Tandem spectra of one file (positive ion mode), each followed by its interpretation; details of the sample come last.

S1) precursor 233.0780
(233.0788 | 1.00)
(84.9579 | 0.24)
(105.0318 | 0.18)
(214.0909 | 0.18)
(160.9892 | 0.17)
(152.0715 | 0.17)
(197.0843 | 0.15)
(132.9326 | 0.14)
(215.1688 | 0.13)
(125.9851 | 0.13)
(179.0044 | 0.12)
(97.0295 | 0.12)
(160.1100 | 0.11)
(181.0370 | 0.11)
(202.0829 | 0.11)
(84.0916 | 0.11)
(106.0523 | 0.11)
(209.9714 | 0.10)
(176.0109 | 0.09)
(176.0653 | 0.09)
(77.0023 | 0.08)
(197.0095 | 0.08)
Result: Best ion formula, uncertain: C11H14NaO4+. This scan alone may not settle the call. Some main peaks are unassigned, so the spectrum may be mixed. It comes off at 2.8 min.

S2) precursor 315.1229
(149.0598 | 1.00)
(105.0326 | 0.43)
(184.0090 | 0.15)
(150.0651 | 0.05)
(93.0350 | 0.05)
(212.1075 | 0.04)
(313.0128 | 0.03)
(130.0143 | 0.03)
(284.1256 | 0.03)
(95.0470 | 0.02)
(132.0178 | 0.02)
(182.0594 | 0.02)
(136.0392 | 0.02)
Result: [M+H]+ of C18H18O5, probably Diethylene glycol dibenzoate, O=C(OCCOCCOC(=O)c1ccccc1)c1ccccc1. This scan alone may not settle the call. It comes off at 2.9 min.
Ranked candidates for C18H18O5 [M+H]+: Diethylene glycol dibenzoate, O=C(OCCOCCOC(=O)c1ccccc1)c1ccccc1 74%; something else 26%
Peak assignments: 105.0326: C7H5O+ benzoyl; 149.0598: C9H9O2+ (piece *CCOC(=O)c1ccccc1)

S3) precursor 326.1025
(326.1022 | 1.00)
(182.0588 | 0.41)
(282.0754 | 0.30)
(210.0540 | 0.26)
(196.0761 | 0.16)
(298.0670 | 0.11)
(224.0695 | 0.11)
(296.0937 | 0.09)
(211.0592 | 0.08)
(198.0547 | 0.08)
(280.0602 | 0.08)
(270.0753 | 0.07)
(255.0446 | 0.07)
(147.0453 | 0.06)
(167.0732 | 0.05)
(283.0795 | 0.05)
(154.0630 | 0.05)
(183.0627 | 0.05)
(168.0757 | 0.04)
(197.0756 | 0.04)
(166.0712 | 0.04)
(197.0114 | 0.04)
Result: Ion C18H16NO5+, likely [M+H]+ of C18H15NO5; structure open. It comes off at 2.8 min.
Peak assignments: 147.0453: C9H7O2+; 154.0630: C8H10O3+•; 167.0732: C12H9N+•; 182.0588: C9H10O4+•; 196.0761: C13H10NO+; 198.0547: C12H8NO2+; 210.0540: C13H8NO2+; 224.0695: C14H10NO2+; 270.0753: C15H12NO4+ (loss of C3H4O); 280.0602: C16H10NO4+ (loss of C2H6O); 282.0754: C16H12NO4+ (loss of C2H4O); 296.0937: C17H14NO4+ (loss of CH2O); 326.1022: precursor

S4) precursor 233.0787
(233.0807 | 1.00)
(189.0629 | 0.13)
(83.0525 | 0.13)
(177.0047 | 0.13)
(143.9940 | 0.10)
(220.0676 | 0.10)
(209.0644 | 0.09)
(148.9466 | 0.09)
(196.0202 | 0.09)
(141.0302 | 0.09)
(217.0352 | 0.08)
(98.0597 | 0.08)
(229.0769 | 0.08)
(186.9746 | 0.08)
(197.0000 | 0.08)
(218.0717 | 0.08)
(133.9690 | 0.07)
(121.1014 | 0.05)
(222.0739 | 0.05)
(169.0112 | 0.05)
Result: Best ion formula, uncertain: C11H14NaO4+. This scan alone may not settle the call. It comes off at 2.9 min.

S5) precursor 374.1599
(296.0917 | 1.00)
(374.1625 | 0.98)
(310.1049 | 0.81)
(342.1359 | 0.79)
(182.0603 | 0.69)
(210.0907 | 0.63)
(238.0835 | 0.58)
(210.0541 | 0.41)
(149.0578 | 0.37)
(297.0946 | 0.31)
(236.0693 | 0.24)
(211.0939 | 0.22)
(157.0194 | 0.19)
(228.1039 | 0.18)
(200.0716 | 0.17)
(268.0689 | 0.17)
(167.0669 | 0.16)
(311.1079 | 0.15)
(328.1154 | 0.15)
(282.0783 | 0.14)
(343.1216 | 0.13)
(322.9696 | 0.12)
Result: Ion C20H24NO6+, likely [M+H]+ of C20H23NO6; structure open. It comes off at 2.9 min.
Ranked candidates for C20H23NO6 [M+H]+: CCOC(=O)C1=C(C)N(CCOC)C(=O)C1=Cc1ccc(C(=O)OC)cc1 7%; COC(=O)C1=C(C)N(C)C(C)=C(C(=O)OC)C1c1ccc(C(=O)OC)cc1 5%; something else 88%
Peak assignments: 182.0603: C12H8NO+; 200.0716: C12H10NO2+; 210.0541: C13H8NO2+; 210.0907: C14H12NO+; 228.1039: C14H14NO2+; 236.0693: C12H12O5+•; 238.0835: C12H14O5+•; 296.0917: C17H14NO4+ (loss of C3H10O2); 342.1359: C19H20NO5+ (loss of CH4O); 374.1625: precursor

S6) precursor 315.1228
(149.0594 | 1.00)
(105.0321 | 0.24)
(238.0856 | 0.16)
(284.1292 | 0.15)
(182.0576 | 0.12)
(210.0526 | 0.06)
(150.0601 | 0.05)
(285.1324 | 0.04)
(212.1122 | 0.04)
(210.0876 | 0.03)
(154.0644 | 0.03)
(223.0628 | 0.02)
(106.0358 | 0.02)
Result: [M+H]+ of C18H18O5, probably Diethylene glycol dibenzoate, O=C(OCCOCCOC(=O)c1ccccc1)c1ccccc1. It comes off at 2.9 min.
Ranked candidates for C18H18O5 [M+H]+: Diethylene glycol dibenzoate, O=C(OCCOCCOC(=O)c1ccccc1)c1ccccc1 80%; something else 20%
Peak assignments: 149.0594: C9H9O2+ (piece *CCOC(=O)c1ccccc1); 182.0576: C9H10O4+•; 238.0856: C12H14O5+•

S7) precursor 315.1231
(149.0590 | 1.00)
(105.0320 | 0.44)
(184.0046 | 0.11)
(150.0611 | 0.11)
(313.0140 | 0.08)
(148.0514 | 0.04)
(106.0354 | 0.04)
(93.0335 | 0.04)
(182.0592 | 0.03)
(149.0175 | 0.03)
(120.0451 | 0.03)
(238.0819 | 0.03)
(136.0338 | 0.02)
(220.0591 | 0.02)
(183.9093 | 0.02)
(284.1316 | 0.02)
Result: [M+H]+ of C18H18O5, probably Diethylene glycol dibenzoate, O=C(OCCOCCOC(=O)c1ccccc1)c1ccccc1. This scan alone may not settle the call. It comes off at 2.9 min.
Ranked candidates for C18H18O5 [M+H]+: Diethylene glycol dibenzoate, O=C(OCCOCCOC(=O)c1ccccc1)c1ccccc1 74%; something else 26%
Peak assignments: 149.0590: C9H9O2+ (piece *CCOC(=O)c1ccccc1)

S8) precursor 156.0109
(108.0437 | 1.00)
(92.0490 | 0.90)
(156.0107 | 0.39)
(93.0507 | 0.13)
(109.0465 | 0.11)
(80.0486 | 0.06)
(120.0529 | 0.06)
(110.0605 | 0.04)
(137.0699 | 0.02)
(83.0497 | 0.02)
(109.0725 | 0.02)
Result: [M+H-H2O]+ of C6H7NO3S, probably Sulfanilic acid, Nc1ccc(S(=O)(=O)O)cc1. It comes off at 2.8 min.
Ranked candidates for C6H7NO3S [M+H-H2O]+: Sulfanilic acid, Nc1ccc(S(=O)(=O)O)cc1 86%; something else 14%
Peak assignments: 80.0486: C5H6N+ (loss of CO2S); 92.0490: C6H6N+ (piece *c1ccc(N)cc1); 108.0437: C6H6NO+ (loss of OS); 156.0107: precursor

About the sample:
MS platform: maXis
Study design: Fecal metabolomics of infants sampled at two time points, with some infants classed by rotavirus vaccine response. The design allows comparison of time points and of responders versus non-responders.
Run type: pooled QC
Data set: CMI - UVA Fecal Metabolomics 10.11.2018
